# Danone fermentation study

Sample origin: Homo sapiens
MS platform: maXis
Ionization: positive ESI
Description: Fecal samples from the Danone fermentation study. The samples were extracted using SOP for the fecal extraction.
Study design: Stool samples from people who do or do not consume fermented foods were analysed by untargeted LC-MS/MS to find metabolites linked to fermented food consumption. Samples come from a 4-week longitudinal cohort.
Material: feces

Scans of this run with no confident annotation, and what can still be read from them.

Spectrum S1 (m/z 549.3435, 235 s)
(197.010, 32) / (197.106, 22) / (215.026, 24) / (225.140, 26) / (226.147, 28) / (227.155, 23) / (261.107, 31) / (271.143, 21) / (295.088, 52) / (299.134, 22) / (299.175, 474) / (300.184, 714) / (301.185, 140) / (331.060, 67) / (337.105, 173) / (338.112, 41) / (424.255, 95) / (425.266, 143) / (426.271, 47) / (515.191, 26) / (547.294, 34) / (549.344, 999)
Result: Likely formula C32H44N4O4 ([M+H]+, ion C32H45N4O4+). Class: Tetrapyrroles and derivatives. This scan alone may not settle the call. Confidence 0.86.
Annotated peaks: m/z 299.175 C18H23N2O2+; m/z 300.184 C18H24N2O2+•; m/z 337.105 C18H15N3O4+•; m/z 425.266 C25H35N3O3+•; m/z 549.344 precursor

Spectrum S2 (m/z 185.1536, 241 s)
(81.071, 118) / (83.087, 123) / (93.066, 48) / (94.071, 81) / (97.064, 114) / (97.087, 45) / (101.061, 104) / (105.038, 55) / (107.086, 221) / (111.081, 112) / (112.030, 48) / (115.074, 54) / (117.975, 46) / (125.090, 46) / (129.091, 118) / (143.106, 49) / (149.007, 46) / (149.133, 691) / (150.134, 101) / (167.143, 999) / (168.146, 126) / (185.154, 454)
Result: [M+H]+ of C11H20O2; a weak lead is gamma-Undecalactone, CCCCCCCC1CCC(=O)O1 or something close to it. Confidence 0.57.
Annotated peaks: m/z 81.071 C6H9+; m/z 97.064 C6H9O+ (C5H12O lost); m/z 107.086 C8H11+ (C3H10O2 lost); m/z 111.081 C7H11O+ (C4H10O lost); m/z 129.091 C7H13O2+ (C4H8 lost); m/z 143.106 C8H15O2+ (C3H6 lost); m/z 149.133 C11H17+ (2 H2O lost); m/z 167.143 C11H19O+ (H2O lost); m/z 185.154 precursor

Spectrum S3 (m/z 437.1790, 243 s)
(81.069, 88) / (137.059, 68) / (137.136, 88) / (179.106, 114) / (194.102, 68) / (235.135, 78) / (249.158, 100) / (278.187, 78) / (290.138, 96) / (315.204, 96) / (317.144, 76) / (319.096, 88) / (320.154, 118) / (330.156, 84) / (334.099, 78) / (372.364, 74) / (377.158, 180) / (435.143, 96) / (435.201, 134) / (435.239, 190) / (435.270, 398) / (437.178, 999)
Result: Tentative composition C20H30NaO9+. This scan alone may not settle the call.

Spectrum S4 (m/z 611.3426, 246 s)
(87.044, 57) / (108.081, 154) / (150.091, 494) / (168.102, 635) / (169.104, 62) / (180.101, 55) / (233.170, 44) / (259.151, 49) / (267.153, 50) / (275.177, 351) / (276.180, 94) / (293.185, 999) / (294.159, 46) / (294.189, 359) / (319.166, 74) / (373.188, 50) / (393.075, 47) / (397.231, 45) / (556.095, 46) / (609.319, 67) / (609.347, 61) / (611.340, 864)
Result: Likely formula C33H46N4O7 ([M+H]+, ion C33H47N4O7+). This scan alone may not settle the call. Confidence 0.75.
Annotated peaks: m/z 87.044 C4H7O2+; m/z 108.081 C7H10N+; m/z 150.091 C9H12NO+; m/z 168.102 C9H14NO2+; m/z 180.101 C10H14NO2+; m/z 294.159 C18H20N3O+; m/z 319.166 C17H23N2O4+; m/z 611.340 precursor

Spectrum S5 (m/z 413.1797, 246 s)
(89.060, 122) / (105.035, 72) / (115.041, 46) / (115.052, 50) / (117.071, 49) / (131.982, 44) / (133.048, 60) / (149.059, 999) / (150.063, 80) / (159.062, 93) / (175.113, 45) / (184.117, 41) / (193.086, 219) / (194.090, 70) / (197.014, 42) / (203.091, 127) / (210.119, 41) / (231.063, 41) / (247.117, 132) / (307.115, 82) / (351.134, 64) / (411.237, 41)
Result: Likely formula C20H28O9 ([M+H]+, ion C20H29O9+). This scan alone may not settle the call. Confidence 0.74.
Annotated peaks: m/z 89.060 C4H9O2+; m/z 149.059 C9H9O2+; m/z 193.086 C11H13O3+; m/z 203.091 C9H15O5+; m/z 247.117 C11H19O6+

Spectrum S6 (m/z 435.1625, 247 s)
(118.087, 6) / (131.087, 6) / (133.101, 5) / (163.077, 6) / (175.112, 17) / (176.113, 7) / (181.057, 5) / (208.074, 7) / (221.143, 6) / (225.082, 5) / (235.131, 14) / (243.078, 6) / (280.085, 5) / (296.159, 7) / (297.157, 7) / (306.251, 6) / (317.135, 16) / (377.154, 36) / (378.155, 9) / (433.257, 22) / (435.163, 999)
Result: Tentative composition C20H28NaO9+. This scan alone may not settle the call.

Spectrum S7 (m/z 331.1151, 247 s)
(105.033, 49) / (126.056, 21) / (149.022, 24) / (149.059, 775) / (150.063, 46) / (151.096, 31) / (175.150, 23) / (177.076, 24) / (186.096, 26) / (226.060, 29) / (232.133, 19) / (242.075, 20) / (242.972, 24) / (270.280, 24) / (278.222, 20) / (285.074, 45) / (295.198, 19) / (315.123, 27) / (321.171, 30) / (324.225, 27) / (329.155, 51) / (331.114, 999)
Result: Tentative composition C16H20NaO6+. Confidence 0.83.
Annotated peaks: m/z 105.033 C7H5O+; m/z 149.059 C9H9O2+; m/z 151.096 C6H15O4+; m/z 285.074 C14H14NaO5+ (C2H6O lost); m/z 331.114 precursor

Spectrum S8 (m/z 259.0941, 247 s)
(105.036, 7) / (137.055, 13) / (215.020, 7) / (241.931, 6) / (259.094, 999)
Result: Tentative composition C13H16NaO4+. This scan alone may not settle the call.

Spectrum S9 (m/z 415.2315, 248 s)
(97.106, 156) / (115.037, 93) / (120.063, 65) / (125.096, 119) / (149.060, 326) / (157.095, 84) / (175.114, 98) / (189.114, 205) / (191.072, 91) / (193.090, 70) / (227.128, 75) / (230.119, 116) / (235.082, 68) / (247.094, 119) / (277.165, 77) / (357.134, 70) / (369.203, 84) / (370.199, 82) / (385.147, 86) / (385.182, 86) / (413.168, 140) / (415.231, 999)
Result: Tentative composition C21H35O8+. This scan alone may not settle the call.

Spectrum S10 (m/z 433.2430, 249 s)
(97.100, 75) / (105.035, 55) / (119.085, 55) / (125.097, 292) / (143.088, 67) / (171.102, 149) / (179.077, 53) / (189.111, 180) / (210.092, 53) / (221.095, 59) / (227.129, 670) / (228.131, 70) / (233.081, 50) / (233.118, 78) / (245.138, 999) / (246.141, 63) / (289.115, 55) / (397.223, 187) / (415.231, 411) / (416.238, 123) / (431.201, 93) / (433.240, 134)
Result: Tentative composition C21H37O9+.
Annotated peaks: m/z 119.085 C9H11+; m/z 171.102 C9H15O3+; m/z 189.111 C9H17O4+; m/z 221.095 C16H13O+; m/z 233.081 C13H13O4+; m/z 233.118 C14H17O3+; m/z 245.138 C12H21O5+; m/z 397.223 C21H33O7+ (2 H2O lost); m/z 415.231 C21H35O8+ (H2O lost); m/z 433.240 precursor

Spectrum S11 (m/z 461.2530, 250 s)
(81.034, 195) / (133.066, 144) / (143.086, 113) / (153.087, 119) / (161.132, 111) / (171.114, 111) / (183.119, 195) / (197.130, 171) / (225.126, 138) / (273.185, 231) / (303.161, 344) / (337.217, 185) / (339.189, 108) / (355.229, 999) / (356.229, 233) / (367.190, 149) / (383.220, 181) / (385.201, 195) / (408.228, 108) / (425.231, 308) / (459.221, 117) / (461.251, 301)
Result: Tentative composition C26H37O7+.

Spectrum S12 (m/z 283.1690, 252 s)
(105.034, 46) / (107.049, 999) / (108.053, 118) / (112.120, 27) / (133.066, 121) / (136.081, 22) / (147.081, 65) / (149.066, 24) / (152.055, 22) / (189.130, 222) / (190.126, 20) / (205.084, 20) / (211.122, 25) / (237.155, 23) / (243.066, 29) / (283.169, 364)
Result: Likely formula C19H22O2 ([M+H]+, ion C19H23O2+). This scan alone may not settle the call. Confidence 0.76.
Annotated peaks: m/z 105.034 C7H5O+; m/z 107.049 C7H7O+; m/z 283.169 precursor

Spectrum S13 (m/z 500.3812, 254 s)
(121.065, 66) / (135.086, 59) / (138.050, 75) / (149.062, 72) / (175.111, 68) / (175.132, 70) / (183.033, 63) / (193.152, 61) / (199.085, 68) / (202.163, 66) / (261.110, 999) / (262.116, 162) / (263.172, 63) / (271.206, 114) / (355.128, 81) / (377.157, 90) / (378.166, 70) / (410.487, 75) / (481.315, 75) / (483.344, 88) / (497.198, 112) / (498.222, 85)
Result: Tentative composition C24H54NO9+. This scan alone may not settle the call.

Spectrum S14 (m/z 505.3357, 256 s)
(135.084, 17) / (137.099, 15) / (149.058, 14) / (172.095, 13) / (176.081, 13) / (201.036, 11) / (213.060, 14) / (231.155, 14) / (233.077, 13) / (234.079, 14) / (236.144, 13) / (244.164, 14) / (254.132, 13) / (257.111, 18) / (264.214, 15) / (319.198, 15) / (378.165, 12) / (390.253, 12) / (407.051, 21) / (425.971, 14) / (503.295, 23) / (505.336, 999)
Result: Tentative composition C24H50NaO9+. Another ion of the same compound would help confirm this.

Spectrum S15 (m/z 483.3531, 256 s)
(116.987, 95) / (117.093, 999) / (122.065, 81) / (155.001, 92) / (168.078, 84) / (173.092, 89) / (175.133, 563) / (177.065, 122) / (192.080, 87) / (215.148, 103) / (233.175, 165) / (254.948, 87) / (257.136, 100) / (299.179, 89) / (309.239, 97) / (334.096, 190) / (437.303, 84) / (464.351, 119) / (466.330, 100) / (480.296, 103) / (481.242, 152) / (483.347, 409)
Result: Tentative composition C24H51O9+. Some main peaks are unassigned, so the spectrum may be mixed.

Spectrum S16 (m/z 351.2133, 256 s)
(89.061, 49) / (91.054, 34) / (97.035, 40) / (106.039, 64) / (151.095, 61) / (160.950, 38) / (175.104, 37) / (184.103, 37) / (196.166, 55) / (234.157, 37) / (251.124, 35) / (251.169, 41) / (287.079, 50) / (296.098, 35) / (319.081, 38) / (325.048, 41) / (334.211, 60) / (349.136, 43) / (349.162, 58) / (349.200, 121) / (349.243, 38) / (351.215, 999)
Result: Tentative composition C18H32NaO5+. Another ion of the same compound would help confirm this.

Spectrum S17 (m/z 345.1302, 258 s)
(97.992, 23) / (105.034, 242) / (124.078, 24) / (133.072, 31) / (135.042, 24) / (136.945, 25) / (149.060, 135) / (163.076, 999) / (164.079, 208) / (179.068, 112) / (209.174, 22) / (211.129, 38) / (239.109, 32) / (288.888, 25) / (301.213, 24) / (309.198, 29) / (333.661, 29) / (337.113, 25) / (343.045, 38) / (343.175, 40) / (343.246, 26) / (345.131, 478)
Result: Tentative composition C17H22NaO6+. This scan alone may not settle the call. Confidence 0.81.
Annotated peaks: m/z 105.034 C7H5O+; m/z 149.060 C9H9O2+; m/z 163.076 C10H11O2+; m/z 179.068 C8H12NaO3+; m/z 345.131 precursor

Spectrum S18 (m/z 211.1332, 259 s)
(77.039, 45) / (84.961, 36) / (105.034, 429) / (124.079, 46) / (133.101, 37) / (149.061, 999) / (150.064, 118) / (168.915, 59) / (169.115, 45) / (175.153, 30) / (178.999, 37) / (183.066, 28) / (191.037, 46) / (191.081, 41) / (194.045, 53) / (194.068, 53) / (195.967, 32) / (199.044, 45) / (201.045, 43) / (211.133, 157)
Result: Likely formula C12H18O3 ([M+H]+, ion C12H19O3+). This scan alone may not settle the call. Confidence 0.77.
Annotated peaks: m/z 77.039 C6H5+; m/z 105.034 C7H5O+; m/z 149.061 C9H9O2+ (C3H10O lost); m/z 211.133 precursor

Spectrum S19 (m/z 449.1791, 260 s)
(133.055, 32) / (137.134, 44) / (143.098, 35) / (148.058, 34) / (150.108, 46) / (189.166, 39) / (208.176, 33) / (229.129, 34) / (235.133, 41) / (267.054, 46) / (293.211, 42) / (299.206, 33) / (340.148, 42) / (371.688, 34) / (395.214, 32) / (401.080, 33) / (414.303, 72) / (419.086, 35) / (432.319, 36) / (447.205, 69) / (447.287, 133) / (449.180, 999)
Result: Tentative composition C21H30NaO9+. This scan alone may not settle the call.

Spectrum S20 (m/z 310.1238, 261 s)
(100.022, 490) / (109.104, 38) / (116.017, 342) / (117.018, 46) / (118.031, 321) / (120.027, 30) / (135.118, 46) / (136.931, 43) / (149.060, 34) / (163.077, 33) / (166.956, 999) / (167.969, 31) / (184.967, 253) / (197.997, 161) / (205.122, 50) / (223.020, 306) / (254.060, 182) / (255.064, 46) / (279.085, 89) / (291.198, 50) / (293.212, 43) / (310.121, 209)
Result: Likely formula C12H24NO4PS ([M+H]+, ion C12H25NO4PS+). Confidence 0.81.
Annotated peaks: m/z 100.022 C4H6NS+; m/z 116.017 C4H6NOS+; m/z 118.031 C4H8NOS+; m/z 166.956 C3H4O4PS+; m/z 197.997 C4H9NO4PS+; m/z 223.020 C7H12O4PS+ (C5H13N lost); m/z 254.060 C8H17NO4PS+ (C4H8 lost); m/z 310.121 precursor

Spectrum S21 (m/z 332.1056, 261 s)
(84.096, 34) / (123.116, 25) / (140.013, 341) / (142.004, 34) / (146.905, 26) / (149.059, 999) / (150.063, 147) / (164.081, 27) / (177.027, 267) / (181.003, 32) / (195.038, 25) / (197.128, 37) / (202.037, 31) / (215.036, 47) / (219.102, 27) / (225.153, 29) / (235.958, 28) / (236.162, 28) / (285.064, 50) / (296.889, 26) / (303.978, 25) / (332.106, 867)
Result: Likely formula C18H18ClNO3 ([M+H]+, ion C18H19ClNO3+). This scan alone may not settle the call. Confidence 0.73.
Annotated peaks: m/z 149.059 C9H9O2+; m/z 332.106 precursor

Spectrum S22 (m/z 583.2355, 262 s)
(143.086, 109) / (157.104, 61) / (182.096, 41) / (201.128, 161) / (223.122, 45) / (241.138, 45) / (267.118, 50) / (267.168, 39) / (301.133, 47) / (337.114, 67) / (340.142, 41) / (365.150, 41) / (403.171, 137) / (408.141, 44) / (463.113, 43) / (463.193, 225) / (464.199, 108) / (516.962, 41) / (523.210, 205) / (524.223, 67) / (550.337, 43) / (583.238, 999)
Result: Ion formula C26H40NaO13+; adduct and structure open. This scan alone may not settle the call.
